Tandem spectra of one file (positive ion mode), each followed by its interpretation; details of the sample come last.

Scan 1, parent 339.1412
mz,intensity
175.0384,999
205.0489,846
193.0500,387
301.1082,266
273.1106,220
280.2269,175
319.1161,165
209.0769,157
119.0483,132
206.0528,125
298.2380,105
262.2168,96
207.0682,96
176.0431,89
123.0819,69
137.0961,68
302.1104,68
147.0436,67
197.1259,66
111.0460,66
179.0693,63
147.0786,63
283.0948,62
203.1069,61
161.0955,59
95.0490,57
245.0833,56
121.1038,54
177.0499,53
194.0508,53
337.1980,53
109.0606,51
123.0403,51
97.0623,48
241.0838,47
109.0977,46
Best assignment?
Best ion formula, uncertain: C15H24NaO7+. The call may need more than this one scan. It comes off at 3.7 min.

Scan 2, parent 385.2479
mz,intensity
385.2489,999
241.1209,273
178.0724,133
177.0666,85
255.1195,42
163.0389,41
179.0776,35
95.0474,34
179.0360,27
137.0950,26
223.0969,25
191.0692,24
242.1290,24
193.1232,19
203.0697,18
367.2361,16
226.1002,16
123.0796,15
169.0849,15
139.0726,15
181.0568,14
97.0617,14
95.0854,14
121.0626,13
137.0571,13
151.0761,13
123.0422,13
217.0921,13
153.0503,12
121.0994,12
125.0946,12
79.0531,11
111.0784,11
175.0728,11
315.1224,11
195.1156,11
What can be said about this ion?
Best ion formula, uncertain: C23H33N2O3+. It comes off at 3.8 min.
Assigned peaks: 385.2489 precursor; 367.2361 C23H31N2O2+ (loss of H2O); 241.1209 C16H17O2+; 203.0697 C12H11O3+; 191.0692 C11H11O3+; 178.0724 C9H10N2O2+•; 177.0666 C9H9N2O2+; 169.0849 C9H13O3+; 163.0389 C9H7O3+; 137.0950 C9H13O+; 125.0946 C8H13O+; 95.0854 C7H11+; 79.0531 C6H7+

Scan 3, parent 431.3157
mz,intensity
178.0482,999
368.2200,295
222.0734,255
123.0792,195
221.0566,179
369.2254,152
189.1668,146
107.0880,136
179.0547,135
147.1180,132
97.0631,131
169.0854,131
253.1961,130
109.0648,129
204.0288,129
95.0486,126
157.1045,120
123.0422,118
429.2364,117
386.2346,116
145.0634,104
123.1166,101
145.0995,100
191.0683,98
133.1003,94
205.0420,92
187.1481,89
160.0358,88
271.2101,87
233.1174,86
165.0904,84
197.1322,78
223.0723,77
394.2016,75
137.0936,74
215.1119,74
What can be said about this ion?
Best ion formula, uncertain: C27H43O4+. Some main peaks are unassigned, so the spectrum may be mixed. It comes off at 3.8 min.

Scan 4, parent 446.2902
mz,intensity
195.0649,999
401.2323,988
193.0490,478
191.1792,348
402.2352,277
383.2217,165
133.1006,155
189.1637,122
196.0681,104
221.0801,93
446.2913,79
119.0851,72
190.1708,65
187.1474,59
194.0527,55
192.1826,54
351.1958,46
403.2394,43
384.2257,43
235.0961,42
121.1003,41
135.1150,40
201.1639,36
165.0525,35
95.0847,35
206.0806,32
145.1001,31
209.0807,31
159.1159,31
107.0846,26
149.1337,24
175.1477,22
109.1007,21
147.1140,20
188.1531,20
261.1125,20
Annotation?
Mass differences fit C2H7N to 401.2323. Fragments with one fitting formula: 133.1006 C10H13+, 119.0851 C9H11+. It comes off at 4.0 min.

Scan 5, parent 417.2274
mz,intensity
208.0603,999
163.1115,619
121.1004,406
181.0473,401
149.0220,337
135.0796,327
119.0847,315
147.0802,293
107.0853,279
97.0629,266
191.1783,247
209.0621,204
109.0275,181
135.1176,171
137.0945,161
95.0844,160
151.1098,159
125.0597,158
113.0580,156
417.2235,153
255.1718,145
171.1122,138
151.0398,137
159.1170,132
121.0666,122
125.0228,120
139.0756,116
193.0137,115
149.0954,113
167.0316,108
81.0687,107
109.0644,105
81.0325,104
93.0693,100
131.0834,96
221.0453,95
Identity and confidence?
Best ion formula, uncertain: C24H33O6+. It comes off at 4.1 min.
Assigned peaks: 417.2235 precursor; 255.1718 C18H23O+; 221.0453 C11H9O5+; 193.0137 C9H5O5+; 191.1783 C14H23+; 163.1115 C11H15O+; 159.1170 C12H15+; 149.0954 C10H13O+; 149.0220 C8H5O3+; 147.0802 C10H11O+; 139.0756 C8H11O2+; 137.0945 C9H13O+; 135.1176 C10H15+; 135.0796 C9H11O+; 125.0597 C7H9O2+; 125.0228 C6H5O3+; 121.1004 C9H13+; 119.0847 C9H11+; 109.0644 C7H9O+; 109.0275 C6H5O2+; 107.0853 C8H11+; 95.0844 C7H11+; 93.0693 C7H9+; 81.0687 C6H9+; 81.0325 C5H5O+

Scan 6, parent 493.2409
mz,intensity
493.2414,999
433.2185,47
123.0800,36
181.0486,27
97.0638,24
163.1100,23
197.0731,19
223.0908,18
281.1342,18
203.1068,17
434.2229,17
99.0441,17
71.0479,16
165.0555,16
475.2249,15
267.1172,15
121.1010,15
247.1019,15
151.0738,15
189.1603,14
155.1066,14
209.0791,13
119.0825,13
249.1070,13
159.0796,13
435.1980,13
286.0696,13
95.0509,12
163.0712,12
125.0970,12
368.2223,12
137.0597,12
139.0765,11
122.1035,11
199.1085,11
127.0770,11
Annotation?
Best ion formula, uncertain: C26H37O9+. This scan alone may not settle the call. It comes off at 4.1 min.
Assigned peaks: 493.2414 precursor; 435.1980 C23H31O8+ (loss of C3H6O); 433.2185 C24H33O7+ (loss of C2H4O2); 286.0696 C12H14O8+•; 267.1172 C21H15+; 209.0791 C11H13O4+; 203.1068 C13H15O2+; 181.0486 C9H9O4+; 163.1100 C11H15O+; 159.0796 C11H11O+; 155.1066 C9H15O2+; 151.0738 C9H11O2+; 137.0597 C8H9O2+; 121.1010 C9H13+; 99.0441 C5H7O2+; 97.0638 C6H9O+; 71.0479 C4H7O+

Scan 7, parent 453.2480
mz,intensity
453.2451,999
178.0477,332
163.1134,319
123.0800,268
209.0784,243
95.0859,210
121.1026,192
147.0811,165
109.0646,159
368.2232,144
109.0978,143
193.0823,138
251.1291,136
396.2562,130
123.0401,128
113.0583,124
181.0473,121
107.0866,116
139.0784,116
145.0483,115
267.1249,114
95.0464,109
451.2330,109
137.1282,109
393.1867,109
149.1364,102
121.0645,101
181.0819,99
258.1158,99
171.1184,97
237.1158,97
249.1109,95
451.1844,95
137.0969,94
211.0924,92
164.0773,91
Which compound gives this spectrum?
Best ion formula, uncertain: C24H37O8+. It comes off at 4.2 min.

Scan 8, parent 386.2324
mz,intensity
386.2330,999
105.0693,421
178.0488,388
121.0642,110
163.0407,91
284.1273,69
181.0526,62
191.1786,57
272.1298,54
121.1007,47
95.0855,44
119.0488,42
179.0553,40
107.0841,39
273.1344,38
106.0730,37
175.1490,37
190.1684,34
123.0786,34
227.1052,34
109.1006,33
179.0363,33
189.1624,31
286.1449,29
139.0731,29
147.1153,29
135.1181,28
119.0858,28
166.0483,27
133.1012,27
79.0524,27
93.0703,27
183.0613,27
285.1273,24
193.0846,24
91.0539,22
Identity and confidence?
Best ion formula, uncertain: C23H32NO4+. It comes off at 4.2 min.
Assigned peaks: 386.2330 precursor; 286.1449 C17H20NO3+; 284.1273 C17H18NO3+; 227.1052 C15H15O2+; 193.0846 C11H13O3+; 191.1786 C14H23+; 189.1624 C14H21+; 181.0526 C12H7NO+•; 178.0488 C9H8NO3+; 166.0483 C8H8NO3+; 147.1153 C11H15+; 133.1012 C10H13+; 121.1007 C9H13+; 121.0642 C8H9O+; 119.0858 C9H11+; 119.0488 C8H7O+; 109.1006 C8H13+; 107.0841 C8H11+; 105.0693 C8H9+; 95.0855 C7H11+; 93.0703 C7H9+; 91.0539 C7H7+

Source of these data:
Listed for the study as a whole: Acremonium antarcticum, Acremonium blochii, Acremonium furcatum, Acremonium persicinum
Acquired on: impact HD
Preparation in this study: Fungi grown on Cheerios-based solid medium, extracted, and analysed by LC-MS/MS on a Bruker impact HD QTOF.
Material: fungal culture extract
Medium: Cheerios-based medium
Project: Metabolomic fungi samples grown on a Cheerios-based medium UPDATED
